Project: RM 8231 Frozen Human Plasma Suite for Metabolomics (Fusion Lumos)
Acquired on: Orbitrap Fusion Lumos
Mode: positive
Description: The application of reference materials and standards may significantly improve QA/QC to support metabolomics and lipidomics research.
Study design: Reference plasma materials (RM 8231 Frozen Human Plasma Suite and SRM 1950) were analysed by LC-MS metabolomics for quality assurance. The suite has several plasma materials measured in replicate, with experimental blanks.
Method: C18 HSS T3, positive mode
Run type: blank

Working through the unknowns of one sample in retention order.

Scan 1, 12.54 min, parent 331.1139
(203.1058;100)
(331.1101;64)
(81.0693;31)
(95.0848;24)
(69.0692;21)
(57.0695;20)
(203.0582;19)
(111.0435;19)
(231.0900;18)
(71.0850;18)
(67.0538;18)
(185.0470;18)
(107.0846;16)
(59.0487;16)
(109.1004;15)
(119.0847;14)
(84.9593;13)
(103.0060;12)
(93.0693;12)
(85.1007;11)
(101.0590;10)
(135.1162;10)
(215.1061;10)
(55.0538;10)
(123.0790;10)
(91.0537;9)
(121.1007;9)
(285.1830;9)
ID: Tentative composition C16H20NaO6+.
Peak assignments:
m/z 55.0538 C4H7+
m/z 57.0695 C4H9+
m/z 59.0487 C3H7O+
m/z 67.0538 C5H7+
m/z 69.0692 C5H9+
m/z 71.0850 C5H11+
m/z 81.0693 C6H9+
m/z 85.1007 C6H13+
m/z 91.0537 C7H7+
m/z 93.0693 C7H9+
m/z 95.0848 C7H11+
m/z 101.0590 C5H9O2+
m/z 107.0846 C8H11+
m/z 109.1004 C8H13+
m/z 111.0435 C6H7O2+
m/z 119.0847 C9H11+
m/z 121.1007 C9H13+
m/z 123.0790 C8H11O+
m/z 135.1162 C10H15+
m/z 203.1058 C13H15O2+
m/z 331.1101 C16H20NaO6+ (precursor)

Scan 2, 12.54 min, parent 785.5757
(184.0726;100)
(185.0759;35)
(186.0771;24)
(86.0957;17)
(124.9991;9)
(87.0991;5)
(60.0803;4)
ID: Tentative composition C41H83N2NaO8P+. This ion alone may not settle the call.
Peak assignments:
m/z 60.0803 C3H10N+
m/z 86.0957 C5H12N+

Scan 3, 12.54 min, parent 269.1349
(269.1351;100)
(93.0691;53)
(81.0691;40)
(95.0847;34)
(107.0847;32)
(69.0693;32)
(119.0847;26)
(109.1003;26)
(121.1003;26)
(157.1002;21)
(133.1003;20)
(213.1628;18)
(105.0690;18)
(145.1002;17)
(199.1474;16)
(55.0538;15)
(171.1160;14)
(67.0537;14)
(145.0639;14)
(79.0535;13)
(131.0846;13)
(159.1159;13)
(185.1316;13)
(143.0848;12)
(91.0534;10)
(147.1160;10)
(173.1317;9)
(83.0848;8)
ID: Tentative composition C12H22NaO5+. This spectrum alone may not be enough to confirm it.
Peak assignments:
m/z 55.0538 C4H7+
m/z 67.0537 C5H7+
m/z 69.0693 C5H9+
m/z 79.0535 C6H7+
m/z 81.0691 C6H9+
m/z 83.0848 C6H11+
m/z 91.0534 C7H7+
m/z 93.0691 C7H9+
m/z 95.0847 C7H11+
m/z 105.0690 C8H9+
m/z 107.0847 C8H11+
m/z 109.1003 C8H13+
m/z 119.0847 C9H11+
m/z 121.1003 C9H13+
m/z 131.0846 C10H11+
m/z 133.1003 C10H13+
m/z 143.0848 C11H11+
m/z 145.0639 C10H9O+
m/z 145.1002 C11H13+
m/z 147.1160 C11H15+
m/z 269.1351 C12H22NaO5+ (precursor)

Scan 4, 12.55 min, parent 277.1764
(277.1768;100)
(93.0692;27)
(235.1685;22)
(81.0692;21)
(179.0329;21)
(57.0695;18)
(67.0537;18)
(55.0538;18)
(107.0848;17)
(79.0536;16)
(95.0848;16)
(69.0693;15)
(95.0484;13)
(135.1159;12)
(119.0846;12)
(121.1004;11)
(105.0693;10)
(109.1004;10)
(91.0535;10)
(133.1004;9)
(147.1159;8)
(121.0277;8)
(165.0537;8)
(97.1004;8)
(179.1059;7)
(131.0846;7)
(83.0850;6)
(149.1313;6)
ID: Low-mass fragments fit 149.1313 C11H17+, 135.1159 C10H15+, 121.1004 C9H13+, 109.1004 C8H13+, 107.0848 C8H11+, 97.1004 C7H13+, 95.0848 C7H11+, 95.0484 C6H7O+, 93.0692 C7H9+, 83.0850 C6H11+, 81.0692 C6H9+, 79.0536 C6H7+, 69.0693 C5H9+, 67.0537 C5H7+, 57.0695 C4H9+, 55.0538 C4H7+.

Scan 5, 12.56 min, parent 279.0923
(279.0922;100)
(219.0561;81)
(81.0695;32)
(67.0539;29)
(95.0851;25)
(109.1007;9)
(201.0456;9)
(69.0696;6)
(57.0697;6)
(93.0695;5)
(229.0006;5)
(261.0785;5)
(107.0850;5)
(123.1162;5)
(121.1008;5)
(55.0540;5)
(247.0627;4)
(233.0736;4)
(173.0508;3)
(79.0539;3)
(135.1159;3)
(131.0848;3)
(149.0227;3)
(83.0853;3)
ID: Composition C18H16OP+; not identified further.

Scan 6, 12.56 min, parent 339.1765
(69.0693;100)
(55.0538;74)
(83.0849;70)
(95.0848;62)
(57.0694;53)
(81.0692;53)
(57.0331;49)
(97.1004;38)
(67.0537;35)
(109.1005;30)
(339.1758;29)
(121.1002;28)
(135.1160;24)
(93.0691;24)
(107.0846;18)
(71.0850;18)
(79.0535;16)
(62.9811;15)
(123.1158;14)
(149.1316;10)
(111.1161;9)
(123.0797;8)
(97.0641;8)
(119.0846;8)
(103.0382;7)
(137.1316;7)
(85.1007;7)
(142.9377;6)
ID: Tentative composition C16H28NaO6+. This spectrum alone may not be enough to confirm it.
Peak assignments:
m/z 55.0538 C4H7+
m/z 57.0331 C3H5O+
m/z 57.0694 C4H9+
m/z 67.0537 C5H7+
m/z 69.0693 C5H9+
m/z 71.0850 C5H11+
m/z 79.0535 C6H7+
m/z 81.0692 C6H9+
m/z 83.0849 C6H11+
m/z 85.1007 C6H13+
m/z 93.0691 C7H9+
m/z 95.0848 C7H11+
m/z 97.0641 C6H9O+
m/z 97.1004 C7H13+
m/z 103.0382 C4H7O3+
m/z 107.0846 C8H11+
m/z 109.1005 C8H13+
m/z 111.1161 C8H15+
m/z 119.0846 C9H11+
m/z 121.1002 C9H13+
m/z 123.0797 C8H11O+
m/z 123.1158 C9H15+
m/z 135.1160 C10H15+
m/z 137.1316 C10H17+
m/z 149.1316 C11H17+
m/z 339.1758 C16H28NaO6+ (precursor)

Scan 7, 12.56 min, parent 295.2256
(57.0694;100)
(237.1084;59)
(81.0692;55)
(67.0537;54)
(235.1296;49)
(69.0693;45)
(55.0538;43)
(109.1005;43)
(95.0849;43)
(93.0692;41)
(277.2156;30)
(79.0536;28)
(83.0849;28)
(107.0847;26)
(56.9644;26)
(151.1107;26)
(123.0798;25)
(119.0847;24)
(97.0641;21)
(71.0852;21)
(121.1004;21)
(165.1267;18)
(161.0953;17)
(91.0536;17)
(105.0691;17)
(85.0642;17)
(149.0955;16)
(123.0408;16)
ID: C18H31O3+; most likely C18H30O3 as [M+H]+. No structure assigned.
Peak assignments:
m/z 55.0538 C4H7+
m/z 57.0694 C4H9+
m/z 67.0537 C5H7+
m/z 69.0693 C5H9+
m/z 71.0852 C5H11+
m/z 79.0536 C6H7+
m/z 81.0692 C6H9+
m/z 83.0849 C6H11+
m/z 85.0642 C5H9O+
m/z 91.0536 C7H7+
m/z 93.0692 C7H9+
m/z 95.0849 C7H11+
m/z 97.0641 C6H9O+
m/z 105.0691 C8H9+
m/z 107.0847 C8H11+
m/z 109.1005 C8H13+
m/z 119.0847 C9H11+
m/z 121.1004 C9H13+
m/z 123.0798 C8H11O+
m/z 149.0955 C10H13O+
m/z 151.1107 C10H15O+
m/z 161.0953 C11H13O+
m/z 165.1267 C11H17O+

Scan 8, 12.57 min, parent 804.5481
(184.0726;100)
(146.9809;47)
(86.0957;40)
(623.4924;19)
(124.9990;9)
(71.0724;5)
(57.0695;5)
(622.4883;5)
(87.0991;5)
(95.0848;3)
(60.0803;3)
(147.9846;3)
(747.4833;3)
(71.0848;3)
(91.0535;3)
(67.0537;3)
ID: Tentative composition C44H80NNaO8P+. Likely class: Glycerophospholipids.
Peak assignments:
m/z 57.0695 C4H9+
m/z 86.0957 C5H12N+
m/z 146.9809 C2H5NaO4P+
m/z 622.4883 C35H70NNaO4P+

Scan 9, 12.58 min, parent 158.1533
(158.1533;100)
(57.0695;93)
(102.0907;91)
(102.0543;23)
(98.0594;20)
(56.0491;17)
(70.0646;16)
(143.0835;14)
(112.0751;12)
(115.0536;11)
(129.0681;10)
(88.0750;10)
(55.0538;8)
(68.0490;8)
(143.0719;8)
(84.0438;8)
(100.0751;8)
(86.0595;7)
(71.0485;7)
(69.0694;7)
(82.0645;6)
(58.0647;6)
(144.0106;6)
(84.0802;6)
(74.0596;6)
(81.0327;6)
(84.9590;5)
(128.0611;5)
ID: C9H20NO+; most likely C9H19NO as [M+H]+. No structure assigned.
Peak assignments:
m/z 55.0538 C4H7+
m/z 56.0491 C3H6N+
m/z 57.0695 C4H9+
m/z 58.0647 C3H8N+
m/z 68.0490 C4H6N+
m/z 69.0694 C5H9+
m/z 70.0646 C4H8N+
m/z 71.0485 C4H7O+
m/z 74.0596 C3H8NO+
m/z 82.0645 C5H8N+
m/z 84.0802 C5H10N+
m/z 86.0595 C4H8NO+
m/z 88.0750 C4H10NO+
m/z 100.0751 C5H10NO+
m/z 102.0907 C5H12NO+
m/z 158.1533 C9H20NO+ (precursor)

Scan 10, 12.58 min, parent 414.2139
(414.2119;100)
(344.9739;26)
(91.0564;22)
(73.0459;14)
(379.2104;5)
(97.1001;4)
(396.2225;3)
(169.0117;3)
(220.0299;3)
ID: Tentative composition C21H33KN3O3+. This ion alone may not settle the call.

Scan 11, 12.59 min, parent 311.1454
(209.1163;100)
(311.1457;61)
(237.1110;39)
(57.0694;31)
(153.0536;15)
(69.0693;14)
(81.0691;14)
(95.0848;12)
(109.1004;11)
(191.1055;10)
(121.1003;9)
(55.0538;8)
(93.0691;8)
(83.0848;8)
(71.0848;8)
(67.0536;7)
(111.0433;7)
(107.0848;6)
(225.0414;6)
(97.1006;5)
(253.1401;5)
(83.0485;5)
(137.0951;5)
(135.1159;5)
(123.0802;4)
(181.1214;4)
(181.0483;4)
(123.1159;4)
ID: Tentative composition C14H24NaO6+. This ion alone may not settle the call.
Peak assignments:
m/z 55.0538 C4H7+
m/z 57.0694 C4H9+
m/z 67.0536 C5H7+
m/z 69.0693 C5H9+
m/z 71.0848 C5H11+
m/z 81.0691 C6H9+
m/z 83.0485 C5H7O+
m/z 83.0848 C6H11+
m/z 93.0691 C7H9+
m/z 95.0848 C7H11+
m/z 97.1006 C7H13+
m/z 107.0848 C8H11+
m/z 109.1004 C8H13+
m/z 111.0433 C6H7O2+
m/z 121.1003 C9H13+
m/z 123.0802 C8H11O+
m/z 135.1159 C10H15+
m/z 137.0951 C9H13O+
m/z 153.0536 C8H9O3+
m/z 181.1214 C11H17O2+
m/z 191.1055 C12H15O2+
m/z 209.1163 C12H17O3+
m/z 237.1110 C13H17O4+
m/z 253.1401 C12H22NaO4+
m/z 311.1457 C14H24NaO6+ (precursor)

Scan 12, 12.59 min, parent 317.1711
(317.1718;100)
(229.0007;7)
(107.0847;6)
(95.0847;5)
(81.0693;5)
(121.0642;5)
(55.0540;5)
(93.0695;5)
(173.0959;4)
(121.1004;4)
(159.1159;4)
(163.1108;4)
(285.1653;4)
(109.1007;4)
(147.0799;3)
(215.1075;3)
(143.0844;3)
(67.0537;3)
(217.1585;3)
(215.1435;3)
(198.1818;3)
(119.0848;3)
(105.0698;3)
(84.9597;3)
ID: Tentative composition C17H26NaO4+.
Peak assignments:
m/z 55.0540 C4H7+
m/z 67.0537 C5H7+
m/z 81.0693 C6H9+
m/z 93.0695 C7H9+
m/z 95.0847 C7H11+
m/z 105.0698 C8H9+
m/z 107.0847 C8H11+
m/z 109.1007 C8H13+
m/z 119.0848 C9H11+
m/z 121.0642 C8H9O+
m/z 121.1004 C9H13+
m/z 143.0844 C11H11+
m/z 147.0799 C10H11O+
m/z 159.1159 C12H15+
m/z 163.1108 C11H15O+
m/z 317.1718 C17H26NaO4+ (precursor)
Structure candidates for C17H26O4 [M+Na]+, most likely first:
Embelin, CCCCCCCCCCCC1=C(O)C(=O)C=C(O)C1=O 0.13
something else 0.87

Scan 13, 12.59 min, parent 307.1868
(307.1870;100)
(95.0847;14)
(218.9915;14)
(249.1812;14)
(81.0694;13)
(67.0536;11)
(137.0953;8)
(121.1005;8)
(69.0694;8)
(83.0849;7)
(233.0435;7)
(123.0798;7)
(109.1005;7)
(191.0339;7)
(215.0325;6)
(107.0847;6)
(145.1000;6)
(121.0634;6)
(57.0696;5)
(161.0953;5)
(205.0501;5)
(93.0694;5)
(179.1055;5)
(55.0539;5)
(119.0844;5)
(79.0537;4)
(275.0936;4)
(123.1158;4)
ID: Low-mass fragments fit 137.0953 C9H13O+, 123.1158 C9H15+, 123.0798 C8H11O+, 121.1005 C9H13+, 109.1005 C8H13+, 107.0847 C8H11+, 95.0847 C7H11+, 93.0694 C7H9+, 83.0849 C6H11+, 81.0694 C6H9+, 79.0537 C6H7+, 69.0694 C5H9+, 67.0536 C5H7+, 57.0696 C4H9+, 55.0539 C4H7+.

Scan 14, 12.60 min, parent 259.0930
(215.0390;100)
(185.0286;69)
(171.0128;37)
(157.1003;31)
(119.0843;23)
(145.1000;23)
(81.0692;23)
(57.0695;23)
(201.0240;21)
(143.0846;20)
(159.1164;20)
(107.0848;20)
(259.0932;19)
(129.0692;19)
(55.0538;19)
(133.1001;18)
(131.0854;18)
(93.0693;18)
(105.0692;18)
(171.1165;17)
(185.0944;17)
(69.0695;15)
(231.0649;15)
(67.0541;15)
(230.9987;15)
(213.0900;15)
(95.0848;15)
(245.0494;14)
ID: C13H16NaO4+; most likely C13H16O4 as [M+Na]+. No structure assigned.
Peak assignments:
m/z 55.0538 C4H7+
m/z 57.0695 C4H9+
m/z 67.0541 C5H7+
m/z 69.0695 C5H9+
m/z 81.0692 C6H9+
m/z 93.0693 C7H9+
m/z 95.0848 C7H11+
m/z 105.0692 C8H9+
m/z 107.0848 C8H11+
m/z 119.0843 C9H11+
m/z 129.0692 C10H9+
m/z 131.0854 C10H11+
m/z 133.1001 C10H13+
m/z 143.0846 C11H11+
m/z 145.1000 C11H13+
m/z 157.1003 C12H13+
m/z 185.0944 C13H13O+
m/z 259.0932 C13H16NaO4+ (precursor)

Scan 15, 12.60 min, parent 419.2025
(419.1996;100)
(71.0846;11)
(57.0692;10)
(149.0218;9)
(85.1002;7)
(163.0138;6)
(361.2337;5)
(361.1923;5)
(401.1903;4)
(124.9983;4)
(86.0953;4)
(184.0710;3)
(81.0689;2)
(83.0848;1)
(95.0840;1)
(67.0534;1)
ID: Losses from the precursor: H2O to 401.1903. Low-mass fragments fit 86.0953 C5H12N+, 85.1002 C6H13+, 83.0848 C6H11+, 81.0689 C6H9+, 71.0846 C5H11+, 67.0534 C5H7+, 57.0692 C4H9+.

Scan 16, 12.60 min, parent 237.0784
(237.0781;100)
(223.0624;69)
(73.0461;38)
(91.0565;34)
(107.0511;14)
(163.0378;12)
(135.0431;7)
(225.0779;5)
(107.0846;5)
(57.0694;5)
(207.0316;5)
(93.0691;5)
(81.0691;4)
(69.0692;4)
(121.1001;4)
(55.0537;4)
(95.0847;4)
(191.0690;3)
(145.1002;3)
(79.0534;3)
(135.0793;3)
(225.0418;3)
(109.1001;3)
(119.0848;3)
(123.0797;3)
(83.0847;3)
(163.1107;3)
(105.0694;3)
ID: Likely siloxane background ion.

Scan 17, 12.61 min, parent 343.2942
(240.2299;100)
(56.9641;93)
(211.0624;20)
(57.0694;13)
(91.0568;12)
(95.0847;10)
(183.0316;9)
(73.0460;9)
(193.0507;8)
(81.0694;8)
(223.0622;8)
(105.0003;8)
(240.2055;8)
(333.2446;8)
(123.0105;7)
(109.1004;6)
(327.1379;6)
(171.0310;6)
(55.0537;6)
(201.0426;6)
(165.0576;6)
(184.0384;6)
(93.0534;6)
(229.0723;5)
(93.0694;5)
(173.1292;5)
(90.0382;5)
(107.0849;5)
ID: Composition C19H39N2O3+; not identified further.

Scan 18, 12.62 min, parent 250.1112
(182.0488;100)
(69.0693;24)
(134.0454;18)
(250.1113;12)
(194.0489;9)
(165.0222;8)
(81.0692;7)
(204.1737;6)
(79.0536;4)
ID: Tentatively N-(3-methylbut-2-enyl)-2-methylsulfanyl-7H-purin-6-amine, CSc1nc(NCC=C(C)C)c2[nH]cnc2n1 (C11H15N5S, [M+H]+).
Peak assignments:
m/z 69.0693 C5H9+
m/z 81.0692 C6H9+
m/z 134.0454 C5H4N5+
m/z 165.0222 C6H5N4S+
m/z 182.0488 C6H8N5S+
m/z 194.0489 C7H8N5S+
m/z 250.1113 C11H16N5S+ (precursor)
Structure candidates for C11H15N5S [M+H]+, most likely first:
N-(3-methylbut-2-enyl)-2-methylsulfanyl-7H-purin-6-amine, CSc1nc(NCC=C(C)C)c2[nH]cnc2n1 0.51
something else 0.49

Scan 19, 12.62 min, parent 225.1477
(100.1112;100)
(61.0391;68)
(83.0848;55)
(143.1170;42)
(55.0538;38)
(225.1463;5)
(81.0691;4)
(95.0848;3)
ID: Tentative composition C13H21O3+. This spectrum alone may not be enough to confirm it.
